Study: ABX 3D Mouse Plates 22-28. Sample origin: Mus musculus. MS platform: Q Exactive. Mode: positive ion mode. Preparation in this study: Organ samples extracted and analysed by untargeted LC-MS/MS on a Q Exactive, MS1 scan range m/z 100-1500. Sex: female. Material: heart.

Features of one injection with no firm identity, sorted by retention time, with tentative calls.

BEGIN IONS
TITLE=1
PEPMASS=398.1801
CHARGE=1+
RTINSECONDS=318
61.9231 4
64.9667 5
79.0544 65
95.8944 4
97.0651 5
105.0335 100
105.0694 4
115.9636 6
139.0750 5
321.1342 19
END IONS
Best ion formula, uncertain: C19H28NO8+. Class: Benzene and substituted derivatives. Estimated probability 0.55.
Annotated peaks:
  m/z 79.0544 C6H7+
  m/z 97.0651 C6H9O+
  m/z 105.0335 C7H5O+
  m/z 105.0694 C8H9+
  m/z 139.0750 C8H11O2+
  m/z 321.1342 C17H21O6+ (loss of C2H7NO2)

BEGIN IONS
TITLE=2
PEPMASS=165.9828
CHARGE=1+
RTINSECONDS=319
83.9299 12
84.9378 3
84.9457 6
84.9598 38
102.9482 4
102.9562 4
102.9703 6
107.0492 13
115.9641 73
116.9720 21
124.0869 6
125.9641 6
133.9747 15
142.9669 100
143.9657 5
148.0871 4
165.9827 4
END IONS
Reads as inorganic or metal-containing ion. Estimated probability 0.80.

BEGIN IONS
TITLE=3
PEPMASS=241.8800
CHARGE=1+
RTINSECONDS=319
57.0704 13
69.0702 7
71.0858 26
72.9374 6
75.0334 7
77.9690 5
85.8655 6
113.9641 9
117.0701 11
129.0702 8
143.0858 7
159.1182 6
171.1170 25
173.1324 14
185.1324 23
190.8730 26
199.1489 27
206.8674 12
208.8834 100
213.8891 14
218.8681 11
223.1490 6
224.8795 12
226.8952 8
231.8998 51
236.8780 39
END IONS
Reads as inorganic or metal-containing ion. Estimated probability 0.80.

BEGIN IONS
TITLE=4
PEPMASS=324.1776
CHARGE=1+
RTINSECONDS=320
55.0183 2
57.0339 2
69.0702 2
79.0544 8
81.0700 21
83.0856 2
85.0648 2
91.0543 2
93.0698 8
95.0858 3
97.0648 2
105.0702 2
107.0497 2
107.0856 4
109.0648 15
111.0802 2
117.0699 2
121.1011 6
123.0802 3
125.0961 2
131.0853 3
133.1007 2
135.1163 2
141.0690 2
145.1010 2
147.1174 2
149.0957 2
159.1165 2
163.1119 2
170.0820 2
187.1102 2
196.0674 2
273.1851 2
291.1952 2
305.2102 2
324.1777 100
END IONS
Ion C15H27NNaO5+, likely [M+Na]+ of C15H27NO5; structure open. Another ion of the same compound would help confirm this. Estimated probability 0.81.
Annotated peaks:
  m/z 55.0183 C3H3O+
  m/z 57.0339 C3H5O+
  m/z 69.0702 C5H9+
  m/z 79.0544 C6H7+
  m/z 81.0700 C6H9+
  m/z 83.0856 C6H11+
  m/z 85.0648 C5H9O+
  m/z 91.0543 C7H7+
  m/z 93.0698 C7H9+
  m/z 95.0858 C7H11+
  m/z 97.0648 C6H9O+
  m/z 105.0702 C8H9+
  m/z 107.0497 C7H7O+
  m/z 107.0856 C8H11+
  m/z 109.0648 C7H9O+
  m/z 111.0802 C7H11O+
  m/z 117.0699 C9H9+
  m/z 121.1011 C9H13+
  m/z 123.0802 C8H11O+
  m/z 125.0961 C8H13O+
  m/z 131.0853 C10H11+
  m/z 133.1007 C10H13+
  m/z 135.1163 C10H15+
  m/z 141.0690 C11H9+
  m/z 145.1010 C11H13+
  m/z 147.1174 C11H15+
  m/z 149.0957 C10H13O+
  m/z 159.1165 C12H15+
  m/z 163.1119 C11H15O+
  m/z 170.0820 C8H12NO3+
  m/z 187.1102 C11H16NaO+
  m/z 324.1777 precursor

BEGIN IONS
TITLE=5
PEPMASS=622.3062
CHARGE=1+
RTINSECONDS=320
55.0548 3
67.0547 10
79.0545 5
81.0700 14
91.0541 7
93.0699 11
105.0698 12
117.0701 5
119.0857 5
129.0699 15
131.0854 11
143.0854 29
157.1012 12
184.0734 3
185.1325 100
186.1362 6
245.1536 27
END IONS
Best ion formula, uncertain: C28H48NO14+. Class: Prenol lipids. Estimated probability 0.76.
Ranked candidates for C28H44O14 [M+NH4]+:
  C=C(C(=O)OC)C1CCC2(C)C(OC3OC(CO)C(O)C(O)C3O)CCC(=C)C2C1OC1OC(CO)C(O)C(O)C1O (in silico) (7%)
  C=C(C(=O)OC)C1CCC2(C)C(OC3OC(CO)C(OC4OC(CO)C(O)C(O)C4O)C(O)C3O)CCC(=C)C2C1O (in silico) (3%)
  something else (90%)
Annotated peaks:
  m/z 67.0547 C5H7+
  m/z 79.0545 C6H7+
  m/z 81.0700 C6H9+
  m/z 91.0541 C7H7+
  m/z 93.0699 C7H9+
  m/z 105.0698 C8H9+
  m/z 117.0701 C9H9+
  m/z 119.0857 C9H11+
  m/z 129.0699 C10H9+
  m/z 131.0854 C10H11+
  m/z 143.0854 C11H11+
  m/z 157.1012 C12H13+
  m/z 185.1325 C14H17+
  m/z 245.1536 C16H21O2+

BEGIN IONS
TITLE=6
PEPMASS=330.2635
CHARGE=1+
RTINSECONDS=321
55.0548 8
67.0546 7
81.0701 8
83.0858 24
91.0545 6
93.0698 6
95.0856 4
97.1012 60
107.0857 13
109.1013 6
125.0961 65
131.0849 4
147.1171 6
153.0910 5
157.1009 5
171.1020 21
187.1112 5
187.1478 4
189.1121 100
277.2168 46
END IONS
Ion C18H36NO4+, likely [M+NH4]+ of C18H32O4; structure open. Class: Fatty Acyls. Estimated probability 0.73.
Ranked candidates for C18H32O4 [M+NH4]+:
  9-[(Z)-non-2-enoxy]-9-oxononanoic acid, CCCCCCC=CCOC(=O)CCCCCCCC(=O)O (49%)
  something else (51%)
Annotated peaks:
  m/z 55.0548 C4H7+
  m/z 67.0546 C5H7+
  m/z 81.0701 C6H9+
  m/z 83.0858 C6H11+
  m/z 91.0545 C7H7+
  m/z 93.0698 C7H9+
  m/z 97.1012 C7H13+
  m/z 107.0857 C8H11+
  m/z 109.1013 C8H13+
  m/z 125.0961 C8H13O+
  m/z 131.0849 C10H11+
  m/z 147.1171 C11H15+
  m/z 153.0910 C9H13O2+
  m/z 157.1009 C12H13+
  m/z 171.1020 C9H15O3+
  m/z 189.1121 C9H17O4+
  m/z 277.2168 C18H29O2+ (loss of 2 H2O + NH3)

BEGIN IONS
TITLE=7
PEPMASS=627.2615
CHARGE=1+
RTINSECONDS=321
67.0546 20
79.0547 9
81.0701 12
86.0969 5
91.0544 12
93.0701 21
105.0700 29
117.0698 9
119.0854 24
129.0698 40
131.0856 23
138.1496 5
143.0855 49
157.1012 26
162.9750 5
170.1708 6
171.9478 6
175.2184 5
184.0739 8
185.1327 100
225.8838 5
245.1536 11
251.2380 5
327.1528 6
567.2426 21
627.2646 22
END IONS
Best ion formula, uncertain: C28H44NaO14+. Another ion of the same compound would help confirm this. Estimated probability 0.75.
Annotated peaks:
  m/z 67.0546 C5H7+
  m/z 79.0547 C6H7+
  m/z 81.0701 C6H9+
  m/z 91.0544 C7H7+
  m/z 93.0701 C7H9+
  m/z 105.0700 C8H9+
  m/z 117.0698 C9H9+
  m/z 119.0854 C9H11+
  m/z 129.0698 C10H9+
  m/z 131.0856 C10H11+
  m/z 143.0855 C11H11+
  m/z 157.1012 C12H13+
  m/z 185.1327 C14H17+
  m/z 245.1536 C16H21O2+
  m/z 251.2380 C17H31O+
  m/z 627.2646 precursor

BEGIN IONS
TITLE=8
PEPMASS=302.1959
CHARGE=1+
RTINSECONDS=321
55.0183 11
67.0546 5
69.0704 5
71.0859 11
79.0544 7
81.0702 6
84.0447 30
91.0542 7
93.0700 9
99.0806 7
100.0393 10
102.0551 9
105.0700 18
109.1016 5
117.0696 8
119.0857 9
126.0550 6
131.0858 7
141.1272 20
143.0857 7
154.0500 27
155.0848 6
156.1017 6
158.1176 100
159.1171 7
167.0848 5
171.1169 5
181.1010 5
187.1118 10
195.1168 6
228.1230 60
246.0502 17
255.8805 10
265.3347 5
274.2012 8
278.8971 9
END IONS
Ion C15H28NO5+, likely [M+H]+ of C15H27NO5; structure open. Estimated probability 0.80.
Annotated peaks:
  m/z 55.0183 C3H3O+
  m/z 67.0546 C5H7+
  m/z 69.0704 C5H9+
  m/z 71.0859 C5H11+
  m/z 79.0544 C6H7+
  m/z 81.0702 C6H9+
  m/z 84.0447 C4H6NO+
  m/z 91.0542 C7H7+
  m/z 93.0700 C7H9+
  m/z 99.0806 C6H11O+
  m/z 100.0393 C4H6NO2+
  m/z 102.0551 C4H8NO2+
  m/z 105.0700 C8H9+
  m/z 109.1016 C8H13+
  m/z 117.0696 C9H9+
  m/z 119.0857 C9H11+
  m/z 126.0550 C6H8NO2+
  m/z 131.0858 C10H11+
  m/z 141.1272 C9H17O+
  m/z 143.0857 C11H11+
  m/z 154.0500 C7H8NO3+
  m/z 155.0848 C12H11+
  m/z 156.1017 C8H14NO2+
  m/z 158.1176 C8H16NO2+
  m/z 159.1171 C12H15+
  m/z 171.1169 C13H15+
  m/z 187.1118 C13H15O+
  m/z 228.1230 C11H18NO4+ (loss of C4H10O)
  m/z 274.2012 C14H28NO4+ (loss of CO)
